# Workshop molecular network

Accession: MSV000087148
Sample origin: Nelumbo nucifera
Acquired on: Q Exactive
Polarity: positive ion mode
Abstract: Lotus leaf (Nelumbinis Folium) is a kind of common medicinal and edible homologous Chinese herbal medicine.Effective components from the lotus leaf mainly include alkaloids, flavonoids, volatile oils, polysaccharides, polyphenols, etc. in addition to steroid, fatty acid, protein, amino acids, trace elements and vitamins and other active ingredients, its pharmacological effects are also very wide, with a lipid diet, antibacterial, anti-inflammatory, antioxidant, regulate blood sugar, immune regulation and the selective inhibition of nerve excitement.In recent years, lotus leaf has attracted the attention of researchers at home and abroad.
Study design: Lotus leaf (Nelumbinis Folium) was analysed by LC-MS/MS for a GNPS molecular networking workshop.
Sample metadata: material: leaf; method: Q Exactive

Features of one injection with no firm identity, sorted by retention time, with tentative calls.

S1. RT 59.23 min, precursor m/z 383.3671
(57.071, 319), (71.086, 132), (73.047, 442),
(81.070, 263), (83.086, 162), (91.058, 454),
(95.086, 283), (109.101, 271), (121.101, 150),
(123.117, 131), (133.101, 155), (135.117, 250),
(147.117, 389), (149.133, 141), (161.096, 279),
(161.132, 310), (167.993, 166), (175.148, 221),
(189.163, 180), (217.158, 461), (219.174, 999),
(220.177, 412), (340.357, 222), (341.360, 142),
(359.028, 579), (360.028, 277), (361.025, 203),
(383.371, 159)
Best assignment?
Ion formula probably C28H47+. Much of the strong signal is not assigned to this ion.

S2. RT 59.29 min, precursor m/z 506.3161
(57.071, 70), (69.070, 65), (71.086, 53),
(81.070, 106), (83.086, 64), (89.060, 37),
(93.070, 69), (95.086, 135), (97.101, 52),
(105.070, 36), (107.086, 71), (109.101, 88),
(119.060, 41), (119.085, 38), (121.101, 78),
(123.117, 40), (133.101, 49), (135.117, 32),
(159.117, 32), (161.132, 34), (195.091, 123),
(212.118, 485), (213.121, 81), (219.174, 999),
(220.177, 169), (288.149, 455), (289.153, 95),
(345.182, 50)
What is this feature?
By mass alone: 121.101 C9H13+, 109.101 C8H13+, 107.086 C8H11+, 95.086 C7H11+, 81.070 C6H9+. No formula scored well. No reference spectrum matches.

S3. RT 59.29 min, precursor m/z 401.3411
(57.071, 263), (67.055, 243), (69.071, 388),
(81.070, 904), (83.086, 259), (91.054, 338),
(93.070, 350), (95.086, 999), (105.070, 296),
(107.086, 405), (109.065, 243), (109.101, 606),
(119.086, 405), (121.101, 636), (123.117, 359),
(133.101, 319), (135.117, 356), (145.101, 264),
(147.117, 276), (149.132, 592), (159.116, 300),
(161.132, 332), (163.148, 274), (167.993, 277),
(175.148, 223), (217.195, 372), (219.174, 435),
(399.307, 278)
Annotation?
C27H45O2+; most likely C27H44O2 as [M+H]+. No structure assigned. Estimated probability 0.84.
Chance of each structure for C27H44O2 [M+H]+: CC(=O)OCC=C(C)CCC=C(C)CCC=C(C)CCC=C(C)CCC=C(C)C 0.07; Calcidiol, C=C1CCC(O)CC1=CC=C1CCCC2(C)C1CCC2C(C)CCCC(C)(C)O 0.05; other 0.88

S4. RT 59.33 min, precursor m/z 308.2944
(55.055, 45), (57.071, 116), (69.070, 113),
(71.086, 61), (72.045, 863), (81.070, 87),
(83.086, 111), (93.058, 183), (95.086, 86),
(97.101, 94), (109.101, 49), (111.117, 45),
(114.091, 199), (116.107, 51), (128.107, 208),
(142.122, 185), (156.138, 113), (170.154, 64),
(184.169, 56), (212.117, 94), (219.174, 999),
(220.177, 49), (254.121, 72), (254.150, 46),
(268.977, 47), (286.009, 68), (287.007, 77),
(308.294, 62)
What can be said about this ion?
Ion formula probably C20H38NO+. The call may need more than this one scan. Estimated probability 0.59.

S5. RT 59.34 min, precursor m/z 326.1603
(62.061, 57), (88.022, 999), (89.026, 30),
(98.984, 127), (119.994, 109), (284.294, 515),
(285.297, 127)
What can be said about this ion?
C17H28NOS2+; most likely C17H27NOS2 as [M+H]+. No structure assigned. Estimated probability 0.89.
Chance of each structure for C17H27NOS2 [M+H]+: CN(C)C(=S)Sc1cc(C(C)(C)C)c(O)c(C(C)(C)C)c1 0.59; other 0.41

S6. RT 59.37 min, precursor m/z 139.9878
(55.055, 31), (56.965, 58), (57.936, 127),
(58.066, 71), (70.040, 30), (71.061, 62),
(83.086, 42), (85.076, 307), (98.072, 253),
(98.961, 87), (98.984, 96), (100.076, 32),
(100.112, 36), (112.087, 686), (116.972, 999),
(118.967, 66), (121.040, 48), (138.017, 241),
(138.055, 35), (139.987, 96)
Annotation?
No formula scored well. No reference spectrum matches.

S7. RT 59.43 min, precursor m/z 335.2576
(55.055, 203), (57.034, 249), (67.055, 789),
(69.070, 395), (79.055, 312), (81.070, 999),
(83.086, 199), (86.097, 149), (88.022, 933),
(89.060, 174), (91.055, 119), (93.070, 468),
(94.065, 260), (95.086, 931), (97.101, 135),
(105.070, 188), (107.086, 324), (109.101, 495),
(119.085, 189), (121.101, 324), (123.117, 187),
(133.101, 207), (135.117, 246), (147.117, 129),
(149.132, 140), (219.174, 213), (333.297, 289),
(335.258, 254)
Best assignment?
By mass alone: 109.101 C8H13+, 95.086 C7H11+, 93.070 C7H9+, 81.070 C6H9+, 69.070 C5H9+. No formula scored well. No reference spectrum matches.

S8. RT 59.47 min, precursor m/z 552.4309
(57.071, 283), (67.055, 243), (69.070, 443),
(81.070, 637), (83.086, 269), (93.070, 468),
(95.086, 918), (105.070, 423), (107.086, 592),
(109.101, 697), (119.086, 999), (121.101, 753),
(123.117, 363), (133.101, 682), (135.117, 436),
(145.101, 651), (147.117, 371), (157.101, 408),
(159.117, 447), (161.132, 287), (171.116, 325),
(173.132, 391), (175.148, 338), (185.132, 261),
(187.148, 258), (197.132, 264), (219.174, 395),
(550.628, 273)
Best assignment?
By mass alone: 133.101 C10H13+, 121.101 C9H13+, 119.086 C9H11+, 109.101 C8H13+, 95.086 C7H11+. No formula scored well. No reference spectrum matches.

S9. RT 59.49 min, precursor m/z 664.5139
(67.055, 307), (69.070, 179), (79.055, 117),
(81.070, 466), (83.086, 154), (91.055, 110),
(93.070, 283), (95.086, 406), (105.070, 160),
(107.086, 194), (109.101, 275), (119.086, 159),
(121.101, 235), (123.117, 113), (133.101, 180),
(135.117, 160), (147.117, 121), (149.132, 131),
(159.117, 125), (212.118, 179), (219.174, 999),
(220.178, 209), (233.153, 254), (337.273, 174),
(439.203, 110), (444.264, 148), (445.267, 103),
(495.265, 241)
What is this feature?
Ion formula probably C39H70NO7+. Estimated probability 0.52.

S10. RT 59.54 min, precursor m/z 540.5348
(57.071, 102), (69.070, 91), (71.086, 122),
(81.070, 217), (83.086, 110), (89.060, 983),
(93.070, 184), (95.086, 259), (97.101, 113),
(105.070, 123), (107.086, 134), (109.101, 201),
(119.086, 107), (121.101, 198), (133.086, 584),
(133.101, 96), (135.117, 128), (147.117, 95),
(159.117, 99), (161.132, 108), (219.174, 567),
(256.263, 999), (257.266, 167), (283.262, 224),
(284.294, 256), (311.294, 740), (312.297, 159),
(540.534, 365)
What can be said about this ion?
Ion formula probably C34H70NO3+. Estimated probability 0.82.

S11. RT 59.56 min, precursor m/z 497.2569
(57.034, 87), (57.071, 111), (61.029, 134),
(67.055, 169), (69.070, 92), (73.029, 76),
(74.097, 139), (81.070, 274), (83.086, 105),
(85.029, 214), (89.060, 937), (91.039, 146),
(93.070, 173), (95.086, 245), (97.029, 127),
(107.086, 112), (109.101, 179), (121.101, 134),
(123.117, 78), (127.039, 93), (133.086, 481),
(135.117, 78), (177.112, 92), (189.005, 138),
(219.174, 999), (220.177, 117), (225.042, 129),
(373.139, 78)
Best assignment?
By mass alone: 133.086 C6H13O3+, 95.086 C7H11+, 89.060 C4H9O2+, 85.029 C4H5O2+, 81.070 C6H9+. No formula scored well. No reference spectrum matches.

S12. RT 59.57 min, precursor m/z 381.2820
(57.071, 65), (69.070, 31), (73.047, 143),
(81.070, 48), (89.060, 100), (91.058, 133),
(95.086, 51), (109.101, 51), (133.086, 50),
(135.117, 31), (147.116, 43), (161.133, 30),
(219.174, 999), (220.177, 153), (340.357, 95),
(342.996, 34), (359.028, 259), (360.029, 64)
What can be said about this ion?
By mass alone: 133.086 C6H13O3+, 109.101 C8H13+, 95.086 C7H11+, 89.060 C4H9O2+. No formula scored well. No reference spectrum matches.

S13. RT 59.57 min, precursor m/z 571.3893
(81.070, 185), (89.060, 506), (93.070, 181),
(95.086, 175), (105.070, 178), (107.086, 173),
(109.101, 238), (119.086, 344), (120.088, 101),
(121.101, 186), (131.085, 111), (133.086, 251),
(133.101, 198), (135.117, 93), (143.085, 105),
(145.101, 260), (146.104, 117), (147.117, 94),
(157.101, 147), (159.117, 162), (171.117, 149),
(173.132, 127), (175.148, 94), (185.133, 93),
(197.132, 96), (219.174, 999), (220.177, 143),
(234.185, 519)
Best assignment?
By mass alone: 145.101 C11H13+, 133.086 C6H13O3+, 119.086 C9H11+, 109.101 C8H13+, 89.060 C4H9O2+. No formula scored well. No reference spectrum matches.

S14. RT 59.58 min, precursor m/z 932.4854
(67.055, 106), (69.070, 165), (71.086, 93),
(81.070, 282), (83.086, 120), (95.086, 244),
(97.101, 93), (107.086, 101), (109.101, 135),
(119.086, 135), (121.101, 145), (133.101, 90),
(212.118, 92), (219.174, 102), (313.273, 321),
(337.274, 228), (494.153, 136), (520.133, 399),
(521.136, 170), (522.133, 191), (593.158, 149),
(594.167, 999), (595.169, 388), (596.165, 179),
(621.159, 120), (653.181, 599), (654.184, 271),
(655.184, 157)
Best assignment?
Ion formula probably C45H74NO19+. Estimated probability 0.62.

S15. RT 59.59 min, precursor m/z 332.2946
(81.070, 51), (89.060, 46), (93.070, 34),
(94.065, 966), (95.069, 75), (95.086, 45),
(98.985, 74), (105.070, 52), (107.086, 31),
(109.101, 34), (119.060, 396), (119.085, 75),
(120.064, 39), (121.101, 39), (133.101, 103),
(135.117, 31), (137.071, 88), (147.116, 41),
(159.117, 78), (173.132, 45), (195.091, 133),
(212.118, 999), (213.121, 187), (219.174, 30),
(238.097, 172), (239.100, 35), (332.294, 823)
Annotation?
Peaks explained: 133.101 C10H13+, 94.065 C6H8N+. Ion formula probably C22H38NO+.

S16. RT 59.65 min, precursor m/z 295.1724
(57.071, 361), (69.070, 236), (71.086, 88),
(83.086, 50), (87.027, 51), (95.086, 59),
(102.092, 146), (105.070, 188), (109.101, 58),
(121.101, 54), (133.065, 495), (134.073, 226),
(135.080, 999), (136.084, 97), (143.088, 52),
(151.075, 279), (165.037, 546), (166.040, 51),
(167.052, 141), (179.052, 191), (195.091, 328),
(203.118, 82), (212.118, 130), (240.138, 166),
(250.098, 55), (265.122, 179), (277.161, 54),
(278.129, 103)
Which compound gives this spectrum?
By mass alone: 135.080 C9H11O+, 133.065 C9H9O+, 105.070 C8H9+, 102.092 C5H12NO+, 95.086 C7H11+. No formula scored well. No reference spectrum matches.

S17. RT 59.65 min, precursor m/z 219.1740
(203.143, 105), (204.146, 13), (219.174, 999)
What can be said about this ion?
C15H23O+; most likely C15H22O as [M+H]+. No structure assigned. This scan alone may not settle the call. Estimated probability 0.73.
Chance of each structure for C15H22O [M+H]+: 2,2,3,4,5,6,7-heptamethyl-4H-1-benzofuran, CC1=C2OC(C)(C)C(C)=C2C(C)C(C)=C1C 0.07; CC(C)C1=CC(C)(C)CC2C1=CC(=O)C2C (in silico) 0.06; other 0.87

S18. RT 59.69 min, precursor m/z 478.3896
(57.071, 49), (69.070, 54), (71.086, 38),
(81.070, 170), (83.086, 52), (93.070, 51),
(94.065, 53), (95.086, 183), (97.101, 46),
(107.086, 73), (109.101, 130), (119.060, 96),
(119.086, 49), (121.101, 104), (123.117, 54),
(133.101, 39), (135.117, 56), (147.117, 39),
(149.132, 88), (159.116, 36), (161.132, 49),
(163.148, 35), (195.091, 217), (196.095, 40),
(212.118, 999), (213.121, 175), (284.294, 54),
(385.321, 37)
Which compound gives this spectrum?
By mass alone: 121.101 C9H13+, 119.060 C7H7N2+, 109.101 C8H13+, 95.086 C7H11+, 81.070 C6H9+. No formula scored well. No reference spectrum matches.

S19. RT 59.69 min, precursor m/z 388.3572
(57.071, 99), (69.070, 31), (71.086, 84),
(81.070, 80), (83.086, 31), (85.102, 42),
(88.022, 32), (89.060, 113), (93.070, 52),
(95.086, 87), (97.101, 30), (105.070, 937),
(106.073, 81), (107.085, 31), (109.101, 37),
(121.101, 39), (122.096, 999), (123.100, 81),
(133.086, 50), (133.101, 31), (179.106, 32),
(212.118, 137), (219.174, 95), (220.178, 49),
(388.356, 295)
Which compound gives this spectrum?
C26H46NO+; most likely C26H45NO as [M+H]+. No structure assigned. Estimated probability 0.95.
Chance of each structure for C26H45NO [M+H]+: N-(2-phenylethyl)octadecanamide, CCCCCCCCCCCCCCCCCC(=O)NCCc1ccccc1 (in silico) 0.17; other 0.83
